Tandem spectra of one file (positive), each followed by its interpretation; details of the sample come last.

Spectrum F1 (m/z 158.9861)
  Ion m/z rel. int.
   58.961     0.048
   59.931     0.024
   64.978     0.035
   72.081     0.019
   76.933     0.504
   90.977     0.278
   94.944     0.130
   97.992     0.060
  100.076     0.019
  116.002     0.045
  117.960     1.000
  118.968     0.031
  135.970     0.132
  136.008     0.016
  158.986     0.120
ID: Likely inorganic or metal-containing ion. It comes off at 1823 s.

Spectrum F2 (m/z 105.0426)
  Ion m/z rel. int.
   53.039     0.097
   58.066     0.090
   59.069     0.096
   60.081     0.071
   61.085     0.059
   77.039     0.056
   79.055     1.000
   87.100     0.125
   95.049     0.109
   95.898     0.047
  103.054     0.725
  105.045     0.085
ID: No annotation. It comes off at 1816 s.

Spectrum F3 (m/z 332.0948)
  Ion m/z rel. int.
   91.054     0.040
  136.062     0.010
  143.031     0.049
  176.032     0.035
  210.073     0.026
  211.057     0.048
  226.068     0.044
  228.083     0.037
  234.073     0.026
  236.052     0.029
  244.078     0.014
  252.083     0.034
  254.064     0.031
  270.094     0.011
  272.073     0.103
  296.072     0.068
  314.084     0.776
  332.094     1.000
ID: Ion formula C11H19NNaO9+; adduct and structure open. It comes off at 1803 s.

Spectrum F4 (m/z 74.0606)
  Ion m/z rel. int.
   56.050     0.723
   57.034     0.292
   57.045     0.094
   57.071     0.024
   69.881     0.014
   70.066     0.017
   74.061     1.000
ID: Best ion formula, uncertain: C3H8NO+. It comes off at 1807 s.
Assigned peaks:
  56.050: C3H6N+ loss of H2O
  57.034: C3H5O+ loss of NH3
  74.061: C3H8NO+ precursor
Chance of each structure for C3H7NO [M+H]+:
  9% 2-aminoprop-2-en-1-ol, C=C(N)CO
  8% N-Methylacetamide, CNC(C)=O
  7% Propanamide, CCC(N)=O
  6% Aminoacetone, CC(=O)CN
  6% 3-aminoprop-2-en-1-ol, NC=CCO
  64% other

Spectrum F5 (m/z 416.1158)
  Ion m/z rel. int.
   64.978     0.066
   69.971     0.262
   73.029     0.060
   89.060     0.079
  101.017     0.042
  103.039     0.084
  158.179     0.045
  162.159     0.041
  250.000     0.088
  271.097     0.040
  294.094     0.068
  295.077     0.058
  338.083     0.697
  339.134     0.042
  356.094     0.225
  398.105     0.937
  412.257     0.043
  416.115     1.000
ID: Likely formula C15H23NO11 ([M+Na]+, ion C15H23NNaO11+). It comes off at 1822 s.
Assigned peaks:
  73.029: C3H5O2+
  89.060: C4H9O2+
  103.039: C4H7O3+
  294.094: C12H17NNaO6+ loss of C3H6O5
  356.094: C13H19NNaO9+ loss of C2H4O2
  398.105: C15H21NNaO10+ loss of H2O
  416.115: C15H23NNaO11+ precursor
Chance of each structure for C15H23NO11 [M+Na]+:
  13% CC(=O)NC1C(O)CC(O)(C(=O)O)OC1C(OC(C)=O)C(O)COC(C)=O
  8% CC(=O)NC1C(O)CC(O)(C(=O)O)OC1C(O)C(COC(C)=O)OC(C)=O
  4% CC(=O)NC(C(O)CC(=O)C(=O)O)C(O)C(OC(C)=O)C(O)COC(C)=O
  3% CC(=O)NC1C(OC(C)=O)CC(O)(C(=O)O)OC1C(O)C(O)COC(C)=O (in silico)
  72% other

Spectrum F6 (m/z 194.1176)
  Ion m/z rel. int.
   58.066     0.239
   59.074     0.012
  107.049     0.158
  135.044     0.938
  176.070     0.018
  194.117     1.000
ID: [M]+ of C11H16NO2; best candidate, uncertain: (4-carboxyphenyl)methyl-trimethylazanium, C[N+](C)(C)Cc1ccc(C(=O)O)cc1. It comes off at 1820 s.
Assigned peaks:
  58.066: C3H8N+ loss of C8H8O2
  107.049: C7H7O+ loss of C4H9NO
  135.044: C8H7O2+ loss of C3H9N
  194.117: C11H16NO2+ precursor
Chance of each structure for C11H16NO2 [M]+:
  58% (4-carboxyphenyl)methyl-trimethylazanium, C[N+](C)(C)Cc1ccc(C(=O)O)cc1
  6% (3-carboxyphenyl)methyl-trimethylazanium, C[N+](C)(C)Cc1cccc(C(=O)O)c1
  36% other

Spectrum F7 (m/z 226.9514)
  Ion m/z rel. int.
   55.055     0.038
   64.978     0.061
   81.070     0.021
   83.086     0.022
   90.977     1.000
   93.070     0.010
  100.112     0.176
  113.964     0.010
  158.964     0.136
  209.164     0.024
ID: Likely salt cluster ion: C3H3O6Na4+. It comes off at 1802 s.

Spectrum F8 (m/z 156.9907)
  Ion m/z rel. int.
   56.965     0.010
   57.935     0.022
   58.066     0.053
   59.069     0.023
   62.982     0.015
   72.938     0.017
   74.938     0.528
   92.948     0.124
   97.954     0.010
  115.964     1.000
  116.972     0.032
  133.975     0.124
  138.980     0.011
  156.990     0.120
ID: Likely inorganic or metal-containing ion. It comes off at 1826 s.

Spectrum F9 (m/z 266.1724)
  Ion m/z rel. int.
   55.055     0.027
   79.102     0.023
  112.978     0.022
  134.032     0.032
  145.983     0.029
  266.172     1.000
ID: Ion formula C13H25NNaO3+; adduct and structure open. Another ion of the same compound would help confirm this. It comes off at 1801 s.

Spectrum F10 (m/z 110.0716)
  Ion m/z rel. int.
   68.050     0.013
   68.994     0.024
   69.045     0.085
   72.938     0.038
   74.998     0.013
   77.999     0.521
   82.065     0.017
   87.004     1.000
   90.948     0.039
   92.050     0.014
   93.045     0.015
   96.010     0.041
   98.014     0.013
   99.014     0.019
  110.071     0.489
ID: Likely formula C5H7N3 ([M+H]+, ion C5H8N3+). Much of the strong signal is not assigned to this ion. It comes off at 1814 s.

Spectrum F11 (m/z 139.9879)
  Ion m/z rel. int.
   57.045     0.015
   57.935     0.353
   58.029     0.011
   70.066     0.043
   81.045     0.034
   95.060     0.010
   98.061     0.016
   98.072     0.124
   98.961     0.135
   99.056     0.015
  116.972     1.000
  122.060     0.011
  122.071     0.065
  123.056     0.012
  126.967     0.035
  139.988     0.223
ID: Likely inorganic or metal-containing ion. A better scan would help confirm this. It comes off at 1810 s.

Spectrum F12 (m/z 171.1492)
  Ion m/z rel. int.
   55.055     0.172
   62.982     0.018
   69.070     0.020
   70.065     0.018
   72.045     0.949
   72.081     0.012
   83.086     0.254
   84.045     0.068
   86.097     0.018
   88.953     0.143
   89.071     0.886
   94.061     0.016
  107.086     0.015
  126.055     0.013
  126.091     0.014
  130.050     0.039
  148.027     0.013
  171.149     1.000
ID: [M+H]+ of C9H18N2O; best candidate, uncertain: 3-Cyclohexyl-1,1-dimethylurea, CN(C)C(=O)NC1CCCCC1. It comes off at 1820 s.
Assigned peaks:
  55.055: C4H7+ loss of C5H12N2O
  72.045: C3H6NO+ loss of C6H13N
  83.086: C6H11+ loss of C3H8N2O
  84.045: C4H6NO+ loss of C5H13N
  89.071: C3H9N2O+ loss of C6H10
  171.149: C9H19N2O+ precursor
Chance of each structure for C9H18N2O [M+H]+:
  56% 3-Cyclohexyl-1,1-dimethylurea, CN(C)C(=O)NC1CCCCC1
  44% other

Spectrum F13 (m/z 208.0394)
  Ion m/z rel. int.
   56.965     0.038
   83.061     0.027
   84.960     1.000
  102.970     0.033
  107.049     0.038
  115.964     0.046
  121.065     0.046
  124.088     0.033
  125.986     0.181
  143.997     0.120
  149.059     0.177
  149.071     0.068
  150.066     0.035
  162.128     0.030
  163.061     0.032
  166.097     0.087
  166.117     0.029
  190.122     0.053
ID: Likely inorganic or metal-containing ion. It comes off at 1824 s.

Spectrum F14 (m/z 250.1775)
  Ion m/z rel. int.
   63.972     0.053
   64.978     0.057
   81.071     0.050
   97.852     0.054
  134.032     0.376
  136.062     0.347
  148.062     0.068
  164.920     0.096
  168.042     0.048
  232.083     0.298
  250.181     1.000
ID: Low-mass fragments fit 148.062 C6H6N5+, 136.062 C5H6N5+. Possible markers: 136.062 (protonated adenine). It comes off at 1802 s.

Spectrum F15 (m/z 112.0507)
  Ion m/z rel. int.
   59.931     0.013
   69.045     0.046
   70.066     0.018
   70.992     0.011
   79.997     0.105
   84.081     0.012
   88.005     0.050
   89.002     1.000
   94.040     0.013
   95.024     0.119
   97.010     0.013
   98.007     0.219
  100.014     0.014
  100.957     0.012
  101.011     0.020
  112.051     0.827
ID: Best ion formula, uncertain: C4H6N3O+. Much of the strong signal is not assigned to this ion. It comes off at 1801 s.

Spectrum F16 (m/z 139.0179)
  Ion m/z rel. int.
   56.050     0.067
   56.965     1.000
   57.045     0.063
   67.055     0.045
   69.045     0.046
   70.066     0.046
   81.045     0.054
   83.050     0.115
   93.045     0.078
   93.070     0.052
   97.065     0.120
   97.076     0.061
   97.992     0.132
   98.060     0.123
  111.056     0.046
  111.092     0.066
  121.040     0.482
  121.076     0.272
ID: No confident match or formula. It comes off at 1809 s.

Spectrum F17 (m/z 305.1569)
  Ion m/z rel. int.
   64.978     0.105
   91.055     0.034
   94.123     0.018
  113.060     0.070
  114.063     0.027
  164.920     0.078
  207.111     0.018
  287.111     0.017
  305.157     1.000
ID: Low-mass fragments fit 113.060 C6H9O2+, 91.055 C7H7+. Possible markers: 91.055 (benzyl or tropylium). It comes off at 1811 s.

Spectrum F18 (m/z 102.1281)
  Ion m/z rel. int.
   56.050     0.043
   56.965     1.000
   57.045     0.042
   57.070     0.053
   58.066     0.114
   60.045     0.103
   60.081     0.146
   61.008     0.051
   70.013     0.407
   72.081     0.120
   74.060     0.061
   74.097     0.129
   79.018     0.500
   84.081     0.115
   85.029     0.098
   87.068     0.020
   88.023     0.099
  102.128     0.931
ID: Precursor loses C2H4 to 74.097, C3H6 to 60.081. Low-mass fragments fit 74.097 C4H12N+. It comes off at 1809 s.

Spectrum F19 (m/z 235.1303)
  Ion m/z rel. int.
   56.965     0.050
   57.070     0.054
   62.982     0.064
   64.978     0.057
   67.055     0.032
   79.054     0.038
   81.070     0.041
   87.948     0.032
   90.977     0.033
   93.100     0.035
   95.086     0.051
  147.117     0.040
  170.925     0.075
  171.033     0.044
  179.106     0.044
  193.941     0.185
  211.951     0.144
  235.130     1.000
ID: Best ion formula, uncertain: C12H20NaO3+. It comes off at 1822 s.

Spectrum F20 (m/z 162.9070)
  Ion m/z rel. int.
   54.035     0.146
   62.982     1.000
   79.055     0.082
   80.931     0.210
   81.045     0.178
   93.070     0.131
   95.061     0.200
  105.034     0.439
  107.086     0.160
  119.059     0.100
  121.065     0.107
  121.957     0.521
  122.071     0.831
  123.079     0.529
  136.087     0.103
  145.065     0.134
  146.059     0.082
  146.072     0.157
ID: No annotation. It comes off at 1817 s.

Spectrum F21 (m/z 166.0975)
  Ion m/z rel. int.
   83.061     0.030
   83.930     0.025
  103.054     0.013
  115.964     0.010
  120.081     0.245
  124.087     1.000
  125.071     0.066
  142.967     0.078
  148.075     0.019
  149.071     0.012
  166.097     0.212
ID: Likely formula C8H11N3O ([M+H]+, ion C8H12N3O+). Likely class: Organonitrogen compounds. It comes off at 1814 s.
Assigned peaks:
  124.087: C6H10N3+ loss of C2H2O
  125.071: C6H9N2O+ loss of C2H3N
  166.097: C8H12N3O+ precursor

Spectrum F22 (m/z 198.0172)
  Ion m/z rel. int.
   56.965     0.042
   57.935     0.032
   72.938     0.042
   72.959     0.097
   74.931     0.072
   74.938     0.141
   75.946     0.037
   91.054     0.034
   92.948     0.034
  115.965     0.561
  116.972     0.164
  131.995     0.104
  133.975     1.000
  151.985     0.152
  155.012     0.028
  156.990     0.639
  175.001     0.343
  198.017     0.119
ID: Likely inorganic or metal-containing ion. It comes off at 1821 s.

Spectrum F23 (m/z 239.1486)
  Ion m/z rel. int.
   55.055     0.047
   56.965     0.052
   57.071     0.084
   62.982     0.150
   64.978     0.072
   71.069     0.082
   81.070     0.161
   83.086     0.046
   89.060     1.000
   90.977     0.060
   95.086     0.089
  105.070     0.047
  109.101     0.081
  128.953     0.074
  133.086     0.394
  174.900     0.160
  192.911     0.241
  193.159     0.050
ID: [M+H]+ of C10H22O6; a weak lead is pentaethylene glycol, OCCOCCOCCOCCOCCO or something close to it. It comes off at 1820 s.
Assigned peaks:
  55.055: C4H7+ loss of C6H16O6
  57.071: C4H9+ loss of C6H14O6
  81.070: C6H9+ loss of C4H14O6
  83.086: C6H11+ loss of C4H12O6
  89.060: C4H9O2+ loss of C6H14O4
  95.086: C7H11+ loss of C3H12O6
  105.070: C8H9+ loss of C2H14O6
  109.101: C8H13+ loss of C2H10O6
  133.086: C6H13O3+ loss of C4H10O3
Chance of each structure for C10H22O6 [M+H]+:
  44% pentaethylene glycol, OCCOCCOCCOCCOCCO
  56% other

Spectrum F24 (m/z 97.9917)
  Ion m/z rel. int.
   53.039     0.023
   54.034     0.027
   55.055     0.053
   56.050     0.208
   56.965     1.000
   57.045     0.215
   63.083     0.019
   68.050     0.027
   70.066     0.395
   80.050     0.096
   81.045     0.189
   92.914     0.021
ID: No confident match or formula. It comes off at 1811 s.

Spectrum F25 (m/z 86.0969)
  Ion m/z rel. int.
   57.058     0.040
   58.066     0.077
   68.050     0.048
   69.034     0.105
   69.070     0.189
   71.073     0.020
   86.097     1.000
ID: Precursor loses NH3 to 69.070, C2H4 to 58.066. It comes off at 1817 s.

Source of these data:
MS platform: Q Exactive Plus
Method: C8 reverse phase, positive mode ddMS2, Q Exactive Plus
Run type: blank
Study: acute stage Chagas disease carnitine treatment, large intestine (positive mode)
